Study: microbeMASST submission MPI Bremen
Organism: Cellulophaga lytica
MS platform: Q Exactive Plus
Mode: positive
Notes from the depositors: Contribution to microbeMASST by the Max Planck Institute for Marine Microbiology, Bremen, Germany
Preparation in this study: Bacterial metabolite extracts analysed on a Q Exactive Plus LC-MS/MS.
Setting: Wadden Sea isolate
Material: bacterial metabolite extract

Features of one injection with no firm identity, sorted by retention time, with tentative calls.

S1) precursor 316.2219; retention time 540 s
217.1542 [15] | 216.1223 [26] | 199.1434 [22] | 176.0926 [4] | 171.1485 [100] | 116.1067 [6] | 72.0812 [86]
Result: [M+H]+ of C15H29N3O4; a weak lead is CC(C)C(N)C(=O)NC(C(=O)NC(C(=O)O)C(C)C)C(C)C or something close to it. Class: Polypeptides.
Structure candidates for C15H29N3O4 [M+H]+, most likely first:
- CC(C)C(N)C(=O)NC(C(=O)NC(C(=O)O)C(C)C)C(C)C 0.68
- none of these 0.32

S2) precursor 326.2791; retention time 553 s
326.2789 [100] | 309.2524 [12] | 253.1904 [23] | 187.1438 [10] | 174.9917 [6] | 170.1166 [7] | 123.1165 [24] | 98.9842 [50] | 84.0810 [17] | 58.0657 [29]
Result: C18H36N3O2+; most likely C18H35N3O2 as [M+H]+. No structure assigned. Class: Fatty Acyls.
Structure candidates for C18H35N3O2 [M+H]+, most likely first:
- CC1(C)CC(NC(=O)CCCCCCCC(N)=O)CC(C)(C)N1 (in silico) 0.19
- none of these 0.81

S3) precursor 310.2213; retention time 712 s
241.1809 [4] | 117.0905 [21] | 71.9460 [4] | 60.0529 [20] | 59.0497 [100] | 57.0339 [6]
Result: Best ion formula, uncertain: C14H32NO6+.

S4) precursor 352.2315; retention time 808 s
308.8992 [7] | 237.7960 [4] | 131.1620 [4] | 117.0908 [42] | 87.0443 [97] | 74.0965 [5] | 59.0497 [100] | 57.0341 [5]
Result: C16H34NO7+; most likely C16H30O7 as [M+NH4]+. No structure assigned.

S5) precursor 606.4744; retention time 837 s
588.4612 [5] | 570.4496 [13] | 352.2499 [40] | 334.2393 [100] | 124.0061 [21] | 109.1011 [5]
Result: C33H68NO6S+; most likely C33H67NO6S as [M+H]+. No structure assigned.

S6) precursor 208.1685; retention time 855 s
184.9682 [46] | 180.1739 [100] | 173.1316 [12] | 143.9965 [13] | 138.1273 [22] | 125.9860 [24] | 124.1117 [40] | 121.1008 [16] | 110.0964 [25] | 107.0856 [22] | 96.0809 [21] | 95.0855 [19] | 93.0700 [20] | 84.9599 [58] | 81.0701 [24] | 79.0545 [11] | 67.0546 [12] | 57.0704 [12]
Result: Mass differences fit CO to 180.1739, H2O + NH3 to 173.1316. Best ion formula, uncertain: C13H22NO+.
Structure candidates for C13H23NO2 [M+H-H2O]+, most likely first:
- 12-cyanododecanoic acid, N#CCCCCCCCCCCCC(=O)O 0.12
- none of these 0.88

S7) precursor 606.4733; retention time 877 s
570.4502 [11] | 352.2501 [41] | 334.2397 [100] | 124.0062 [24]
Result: C33H68NO6S+; most likely C33H67NO6S as [M+H]+. No structure assigned. Class: Fatty Acyls.
Structure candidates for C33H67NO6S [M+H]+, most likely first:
- CC(C)CCCCCCCCCCCC(O)C(=O)NC(CS(=O)(=O)O)C(O)CCCCCCCCCCCC(C)C (in silico) 0.07
- CCCCCCCCCCCCCCC(O)C(=O)NC(CS(=O)(=O)O)C(O)CCCCCCCCCCCCCC 0.04
- none of these 0.89

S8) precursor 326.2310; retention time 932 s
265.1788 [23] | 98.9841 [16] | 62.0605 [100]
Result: Best ion formula, uncertain: C18H32NO4+.

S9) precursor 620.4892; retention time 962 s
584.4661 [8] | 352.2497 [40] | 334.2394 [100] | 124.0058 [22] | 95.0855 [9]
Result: The ion is C34H70NO6S+.

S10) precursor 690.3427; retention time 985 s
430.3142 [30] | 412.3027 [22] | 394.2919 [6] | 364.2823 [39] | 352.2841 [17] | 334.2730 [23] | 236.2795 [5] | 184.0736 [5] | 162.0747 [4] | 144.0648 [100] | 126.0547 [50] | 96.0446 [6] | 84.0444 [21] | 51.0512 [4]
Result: Low-mass fragments fit 144.0648 C6H10NO3+, 126.0547 C6H8NO2+, 96.0446 C5H6NO+, 84.0444 C4H6NO+. Possible markers: 84.0444 (glutamate or glutamine fragment). Ranked ion formulas (unconfirmed): C34H53NNaO12+, score 0.28.

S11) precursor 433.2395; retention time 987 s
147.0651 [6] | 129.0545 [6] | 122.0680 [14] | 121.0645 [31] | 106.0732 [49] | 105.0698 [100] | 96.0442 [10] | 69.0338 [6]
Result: C24H34NO6+; most likely C24H30O6 as [M+NH4]+. No structure assigned. The selected precursor is its M+1 isotope peak.

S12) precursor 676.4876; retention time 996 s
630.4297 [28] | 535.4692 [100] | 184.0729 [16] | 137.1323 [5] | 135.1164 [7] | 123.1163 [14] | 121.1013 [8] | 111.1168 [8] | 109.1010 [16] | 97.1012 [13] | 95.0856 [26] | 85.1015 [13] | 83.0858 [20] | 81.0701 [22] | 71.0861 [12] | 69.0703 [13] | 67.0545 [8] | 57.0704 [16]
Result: The ion is C36H71NO8P+. Class: Glycerophospholipids.

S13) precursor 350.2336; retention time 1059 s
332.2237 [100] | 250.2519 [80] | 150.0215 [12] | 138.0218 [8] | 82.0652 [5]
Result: Mass differences fit H2O to 332.2237. C17H36NO4S+; most likely C17H35NO4S as [M+H]+. No structure assigned.

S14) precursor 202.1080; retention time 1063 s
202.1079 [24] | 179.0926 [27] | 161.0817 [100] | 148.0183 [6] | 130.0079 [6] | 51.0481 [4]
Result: Best ion formula, uncertain: C10H12N5+.

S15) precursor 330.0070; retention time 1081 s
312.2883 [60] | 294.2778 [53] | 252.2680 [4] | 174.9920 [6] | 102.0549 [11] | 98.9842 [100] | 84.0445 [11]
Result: Low-mass fragments fit 102.0549 C4H8NO2+, 84.0445 C4H6NO+.

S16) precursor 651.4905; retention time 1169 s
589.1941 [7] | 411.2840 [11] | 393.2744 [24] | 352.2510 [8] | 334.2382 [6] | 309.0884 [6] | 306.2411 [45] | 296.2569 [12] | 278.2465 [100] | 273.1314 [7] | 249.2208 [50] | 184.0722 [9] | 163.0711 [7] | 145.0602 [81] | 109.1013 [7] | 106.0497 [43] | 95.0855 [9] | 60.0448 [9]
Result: C37H67N2O7+; most likely C37H66N2O7 as [M+H]+. No structure assigned. Class: Carboxylic acids and derivatives.

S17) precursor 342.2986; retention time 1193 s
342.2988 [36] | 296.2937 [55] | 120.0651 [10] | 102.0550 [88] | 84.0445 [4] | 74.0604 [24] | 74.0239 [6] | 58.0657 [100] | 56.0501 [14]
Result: Mass differences fit CH2O2 to 296.2937. C20H40NO3+; most likely C20H39NO3 as [M+H]+. No structure assigned. Class: Carboxylic acids and derivatives.

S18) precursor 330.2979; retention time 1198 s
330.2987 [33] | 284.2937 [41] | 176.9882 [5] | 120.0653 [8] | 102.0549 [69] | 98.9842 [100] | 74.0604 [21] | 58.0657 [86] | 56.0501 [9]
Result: Mass differences fit CH2O2 to 284.2937. C19H40NO3+; most likely C19H39NO3 as [M+H]+. No structure assigned. Class: Carboxylic acids and derivatives.

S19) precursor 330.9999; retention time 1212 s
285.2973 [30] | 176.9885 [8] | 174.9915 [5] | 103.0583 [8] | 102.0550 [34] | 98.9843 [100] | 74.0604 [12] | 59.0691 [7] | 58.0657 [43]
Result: Low-mass fragments fit 102.0550 C4H8NO2+, 74.0604 C3H8NO+.

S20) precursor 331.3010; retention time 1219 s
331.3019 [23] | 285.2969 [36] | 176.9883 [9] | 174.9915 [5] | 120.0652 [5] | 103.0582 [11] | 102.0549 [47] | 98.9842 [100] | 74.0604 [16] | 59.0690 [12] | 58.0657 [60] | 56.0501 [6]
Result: Mass differences fit CH2O2 to 285.2969. Best ion formula, uncertain: C19H40NO3+. The selected precursor is its M+1 isotope peak.

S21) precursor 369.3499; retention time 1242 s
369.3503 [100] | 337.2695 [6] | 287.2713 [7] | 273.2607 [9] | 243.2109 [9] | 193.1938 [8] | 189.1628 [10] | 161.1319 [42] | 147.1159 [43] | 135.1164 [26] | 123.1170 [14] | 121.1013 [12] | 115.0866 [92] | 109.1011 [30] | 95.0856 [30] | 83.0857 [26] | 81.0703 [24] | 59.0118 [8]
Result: The ion is C27H45+. Class: Steroids and steroid derivatives.

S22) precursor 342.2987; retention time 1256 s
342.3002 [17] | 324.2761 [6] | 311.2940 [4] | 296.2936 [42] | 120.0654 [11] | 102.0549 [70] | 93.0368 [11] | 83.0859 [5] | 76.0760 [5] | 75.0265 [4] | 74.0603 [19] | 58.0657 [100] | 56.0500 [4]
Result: Mass differences fit CH2O2 to 296.2936. C20H40NO3+; most likely C20H39NO3 as [M+H]+. No structure assigned. Class: Carboxylic acids and derivatives.

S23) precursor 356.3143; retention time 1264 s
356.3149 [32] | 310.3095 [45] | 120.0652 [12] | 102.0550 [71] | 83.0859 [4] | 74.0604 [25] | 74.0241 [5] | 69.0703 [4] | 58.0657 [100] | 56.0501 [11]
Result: Mass differences fit CH2O2 to 310.3095. C21H42NO3+; most likely C21H41NO3 as [M+H]+. No structure assigned. Class: Carboxylic acids and derivatives.

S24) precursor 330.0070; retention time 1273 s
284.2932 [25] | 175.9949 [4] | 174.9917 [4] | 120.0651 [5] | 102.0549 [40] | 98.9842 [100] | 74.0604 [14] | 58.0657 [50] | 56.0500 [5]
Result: Low-mass fragments fit 120.0651 C4H10NO3+, 102.0549 C4H8NO2+, 74.0604 C3H8NO+.

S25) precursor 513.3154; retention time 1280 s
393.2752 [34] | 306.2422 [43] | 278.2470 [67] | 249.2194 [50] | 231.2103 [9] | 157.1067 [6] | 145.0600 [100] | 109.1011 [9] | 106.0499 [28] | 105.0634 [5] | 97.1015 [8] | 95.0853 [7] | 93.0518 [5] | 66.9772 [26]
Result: C26H45N2O8+; most likely C26H44N2O8 as [M+H]+. No structure assigned.
